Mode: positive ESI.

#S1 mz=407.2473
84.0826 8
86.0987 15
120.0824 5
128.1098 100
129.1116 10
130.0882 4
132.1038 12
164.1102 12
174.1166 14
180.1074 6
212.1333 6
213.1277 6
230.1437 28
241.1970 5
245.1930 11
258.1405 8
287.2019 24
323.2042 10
Mass differences fit C6H10O5 to 245.1930. Low-mass fragments fit 132.1038 C6H14NO2+, 84.0826 C5H10N+. RT 3.7 min.

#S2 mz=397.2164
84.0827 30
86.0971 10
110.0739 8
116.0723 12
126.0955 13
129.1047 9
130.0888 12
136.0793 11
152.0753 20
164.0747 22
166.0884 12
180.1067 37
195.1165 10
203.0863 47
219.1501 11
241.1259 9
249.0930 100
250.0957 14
Low-mass fragments fit 116.0723 C5H10NO2+, 86.0971 C5H12N+, 84.0827 C5H10N+. Often a marker: 84.0827 (lysine or pipecolate immonium); isomers are possible. Candidate ion formulas, none certain: C20H33N2O4S+ 0.20. RT 3.7 min.

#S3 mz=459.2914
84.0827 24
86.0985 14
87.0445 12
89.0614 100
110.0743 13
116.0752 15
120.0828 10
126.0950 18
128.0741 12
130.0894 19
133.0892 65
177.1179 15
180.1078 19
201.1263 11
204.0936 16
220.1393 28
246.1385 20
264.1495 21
Low-mass fragments fit 89.0614 C4H9O2+, 87.0445 C4H7O2+, 84.0827 C5H10N+. Often a marker: 89.0614 (polyethylene glycol unit), 84.0827 (lysine or pipecolate immonium); isomers are possible. RT 3.7 min.

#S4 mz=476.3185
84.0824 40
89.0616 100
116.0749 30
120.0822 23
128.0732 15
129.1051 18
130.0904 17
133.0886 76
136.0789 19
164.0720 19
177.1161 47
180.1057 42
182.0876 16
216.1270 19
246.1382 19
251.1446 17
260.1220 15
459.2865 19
Low-mass fragments fit 89.0616 C4H9O2+, 84.0824 C5H10N+. Often a marker: 89.0616 (polyethylene glycol unit), 84.0824 (lysine or pipecolate immonium); isomers are possible. RT 3.7 min.

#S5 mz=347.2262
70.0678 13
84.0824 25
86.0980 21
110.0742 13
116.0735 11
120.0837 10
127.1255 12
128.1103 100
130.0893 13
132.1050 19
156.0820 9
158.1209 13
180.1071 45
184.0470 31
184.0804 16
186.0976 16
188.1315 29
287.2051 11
Mass differences fit C2H4O2 to 287.2051. Low-mass fragments fit 86.0980 C5H12N+, 84.0824 C5H10N+. Often a marker: 86.0980 (leucine or isoleucine immonium), 84.0824 (lysine or pipecolate immonium); isomers are possible. RT 3.7 min.

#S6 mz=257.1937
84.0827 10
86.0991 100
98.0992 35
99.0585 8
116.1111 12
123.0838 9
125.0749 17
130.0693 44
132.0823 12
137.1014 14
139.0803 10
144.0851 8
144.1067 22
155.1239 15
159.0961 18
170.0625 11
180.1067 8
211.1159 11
Unassigned. RT 3.8 min.

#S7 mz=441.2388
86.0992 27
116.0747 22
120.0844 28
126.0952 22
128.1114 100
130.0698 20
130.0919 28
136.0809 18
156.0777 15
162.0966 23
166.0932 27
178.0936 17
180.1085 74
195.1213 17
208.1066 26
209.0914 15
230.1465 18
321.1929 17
No confident match or formula. RT 3.9 min.

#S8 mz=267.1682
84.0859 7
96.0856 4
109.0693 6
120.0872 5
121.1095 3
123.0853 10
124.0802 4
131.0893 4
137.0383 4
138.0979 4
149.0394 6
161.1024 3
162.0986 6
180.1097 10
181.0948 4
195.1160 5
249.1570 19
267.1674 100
Ion formula probably C12H24N2NaO3+. This ion alone may not settle the call. RT 4.0 min.

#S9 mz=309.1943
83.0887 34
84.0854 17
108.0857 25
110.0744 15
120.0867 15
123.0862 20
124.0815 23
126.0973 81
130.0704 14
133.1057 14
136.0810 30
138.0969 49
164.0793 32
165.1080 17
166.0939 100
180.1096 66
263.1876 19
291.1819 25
Mass differences fit H2O to 291.1819, CH2O2 to 263.1876. RT 4.0 min.

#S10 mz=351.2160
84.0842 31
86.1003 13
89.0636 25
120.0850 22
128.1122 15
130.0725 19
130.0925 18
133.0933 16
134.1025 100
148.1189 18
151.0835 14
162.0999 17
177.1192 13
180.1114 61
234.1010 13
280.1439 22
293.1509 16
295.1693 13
Ion formula probably C20H31O5+. This scan alone may not settle the call. Much of the strong signal is not assigned to this ion. RT 4.0 min.

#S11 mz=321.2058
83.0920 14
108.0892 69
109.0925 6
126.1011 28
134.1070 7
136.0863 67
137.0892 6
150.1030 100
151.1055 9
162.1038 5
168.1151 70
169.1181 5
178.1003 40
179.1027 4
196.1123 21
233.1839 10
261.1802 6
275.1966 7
Not annotated. RT 4.4 min.

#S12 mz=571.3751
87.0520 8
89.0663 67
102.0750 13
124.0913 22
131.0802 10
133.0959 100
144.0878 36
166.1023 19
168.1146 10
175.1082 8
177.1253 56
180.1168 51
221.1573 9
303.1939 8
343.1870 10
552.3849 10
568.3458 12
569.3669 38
Low-mass fragments fit 133.0959 C5H13N2O2+, 131.0802 C5H11N2O2+. RT 4.4 min.

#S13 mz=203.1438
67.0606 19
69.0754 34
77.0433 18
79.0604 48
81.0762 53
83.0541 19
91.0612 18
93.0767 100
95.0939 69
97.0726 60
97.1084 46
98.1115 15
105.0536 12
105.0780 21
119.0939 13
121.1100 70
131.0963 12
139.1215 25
Not annotated. RT 4.4 min.

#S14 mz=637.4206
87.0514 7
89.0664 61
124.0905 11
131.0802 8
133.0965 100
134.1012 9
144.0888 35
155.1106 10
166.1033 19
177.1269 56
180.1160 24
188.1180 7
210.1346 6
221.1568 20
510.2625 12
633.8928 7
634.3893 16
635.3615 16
Ion formula probably C36H58N2NaO6+. This ion alone may not settle the call. RT 4.4 min.
Peak formulas, by exact mass: 210.1346 C8H20NO5+; 133.0965 C5H13N2O2+; 131.0802 C5H11N2O2+

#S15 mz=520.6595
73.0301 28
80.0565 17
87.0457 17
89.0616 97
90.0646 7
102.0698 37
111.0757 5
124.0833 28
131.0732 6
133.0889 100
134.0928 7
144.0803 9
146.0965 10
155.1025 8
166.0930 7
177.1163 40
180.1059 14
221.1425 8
Low-mass fragments fit 89.0616 C4H9O2+, 87.0457 C4H7O2+, 73.0301 C3H5O2+. Often a marker: 89.0616 (polyethylene glycol unit); isomers are possible. RT 4.6 min.

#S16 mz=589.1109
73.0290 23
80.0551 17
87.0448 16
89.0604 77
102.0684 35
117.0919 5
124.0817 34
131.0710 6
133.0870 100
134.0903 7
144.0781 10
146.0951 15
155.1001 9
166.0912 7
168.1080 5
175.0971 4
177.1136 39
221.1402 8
Low-mass fragments fit 89.0604 C4H9O2+, 87.0448 C4H7O2+, 73.0290 C3H5O2+. Often a marker: 89.0604 (polyethylene glycol unit); isomers are possible. RT 4.8 min.

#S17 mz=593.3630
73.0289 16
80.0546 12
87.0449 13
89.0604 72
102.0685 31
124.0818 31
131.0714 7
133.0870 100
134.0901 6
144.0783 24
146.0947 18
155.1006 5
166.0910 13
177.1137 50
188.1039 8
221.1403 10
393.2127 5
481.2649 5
Low-mass fragments fit 89.0604 C4H9O2+, 87.0449 C4H7O2+, 73.0289 C3H5O2+. Often a marker: 89.0604 (polyethylene glycol unit); isomers are possible. RT 4.8 min.

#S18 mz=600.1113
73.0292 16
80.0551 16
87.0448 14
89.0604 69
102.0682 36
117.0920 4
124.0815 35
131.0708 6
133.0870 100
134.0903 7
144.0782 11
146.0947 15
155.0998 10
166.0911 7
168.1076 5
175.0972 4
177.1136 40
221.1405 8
Low-mass fragments fit 89.0604 C4H9O2+, 87.0448 C4H7O2+, 73.0292 C3H5O2+. Often a marker: 89.0604 (polyethylene glycol unit); isomers are possible. RT 4.8 min.

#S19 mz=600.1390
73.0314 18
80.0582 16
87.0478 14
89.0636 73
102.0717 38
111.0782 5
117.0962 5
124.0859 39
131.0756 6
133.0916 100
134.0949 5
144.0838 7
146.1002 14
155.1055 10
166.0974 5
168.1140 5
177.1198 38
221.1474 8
No annotation. RT 4.8 min.

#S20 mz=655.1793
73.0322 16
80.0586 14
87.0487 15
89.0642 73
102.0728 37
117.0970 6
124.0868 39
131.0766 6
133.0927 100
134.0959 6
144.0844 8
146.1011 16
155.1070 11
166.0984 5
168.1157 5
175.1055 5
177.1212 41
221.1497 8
Unassigned. RT 4.8 min.

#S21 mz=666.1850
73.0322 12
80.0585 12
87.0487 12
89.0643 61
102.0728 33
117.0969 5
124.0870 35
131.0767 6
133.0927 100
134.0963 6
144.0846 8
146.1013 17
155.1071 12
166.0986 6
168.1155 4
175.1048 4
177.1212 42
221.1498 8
No confident match or formula. RT 4.8 min.

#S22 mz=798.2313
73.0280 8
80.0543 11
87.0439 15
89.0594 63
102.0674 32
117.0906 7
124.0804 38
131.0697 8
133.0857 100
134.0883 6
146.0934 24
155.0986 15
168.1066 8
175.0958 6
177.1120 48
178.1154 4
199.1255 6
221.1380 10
Low-mass fragments fit 89.0594 C4H9O2+, 87.0439 C4H7O2+, 73.0280 C3H5O2+. Often a marker: 89.0594 (polyethylene glycol unit); isomers are possible. RT 4.9 min.

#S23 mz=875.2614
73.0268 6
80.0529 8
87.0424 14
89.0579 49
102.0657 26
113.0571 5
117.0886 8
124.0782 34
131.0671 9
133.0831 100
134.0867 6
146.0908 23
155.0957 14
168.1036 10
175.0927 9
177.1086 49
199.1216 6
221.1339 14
Low-mass fragments fit 146.0908 C5H12N3O2+, 89.0579 C4H9O2+, 87.0424 C4H7O2+, 73.0268 C3H5O2+. Often a marker: 89.0579 (polyethylene glycol unit); isomers are possible. RT 5.0 min.

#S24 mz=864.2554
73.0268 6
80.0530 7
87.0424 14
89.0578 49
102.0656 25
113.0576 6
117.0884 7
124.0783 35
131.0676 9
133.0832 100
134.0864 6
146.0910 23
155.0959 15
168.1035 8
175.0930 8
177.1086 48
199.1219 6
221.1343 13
Low-mass fragments fit 89.0578 C4H9O2+, 87.0424 C4H7O2+, 73.0268 C3H5O2+. Often a marker: 89.0578 (polyethylene glycol unit); isomers are possible. RT 5.0 min.

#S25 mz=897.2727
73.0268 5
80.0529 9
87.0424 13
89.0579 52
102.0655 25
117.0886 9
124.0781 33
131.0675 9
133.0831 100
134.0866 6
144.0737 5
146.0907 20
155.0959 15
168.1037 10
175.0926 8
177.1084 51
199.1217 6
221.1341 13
Low-mass fragments fit 146.0907 C5H12N3O2+, 89.0579 C4H9O2+, 87.0424 C4H7O2+, 73.0268 C3H5O2+. Often a marker: 89.0579 (polyethylene glycol unit); isomers are possible. RT 5.0 min.

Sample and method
Species: Homo sapiens
MS platform: maXis
Study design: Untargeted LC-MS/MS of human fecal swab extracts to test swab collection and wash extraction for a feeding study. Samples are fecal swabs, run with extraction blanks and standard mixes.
Material: feces (swab extract)
Method: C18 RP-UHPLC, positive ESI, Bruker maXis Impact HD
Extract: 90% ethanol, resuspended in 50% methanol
Dataset: feeding study
MassIVE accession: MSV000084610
